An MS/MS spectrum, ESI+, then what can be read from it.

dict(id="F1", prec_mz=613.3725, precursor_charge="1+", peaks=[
    (107.086, 53, "C8H11+"),
    (109.101, 26, "C8H13+"),
    (119.086, 24, "C9H11+"),
    (121.101, 24, "C9H13+"),
    (123.081, 42, "C8H11O+"),
    (125.023, 24, "C6H5O3+"),
    (125.096, 26, "C8H13O+"),
    (141.055, 32, "C7H9O3+"),
    (147.117, 29, "C11H15+"),
    (149.096, 100, "C10H13O+"),
    (159.117, 28, "C12H15+"),
    (161.132, 28, "C12H17+"),
    (223.096, 40, "C12H15O4+"),
    (613.373, 25, "precursor")
])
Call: Ion formula probably C36H53O8+. This ion alone may not settle the call. Confidence 0.89. Observed at 10.6 min.

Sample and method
Species: Streptomyces sp. 11-1-2
MS platform: Q Exactive
Run details: medium: yeast extract-malt extract-starch agar; time: 14 days; strain: 11-1-2; material: agar culture ethyl acetate extract; genotype: wild type
Title: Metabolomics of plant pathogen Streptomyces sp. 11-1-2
Keywords: Streptomyces, Phytotoxin, Plant pathogen, metabolomics
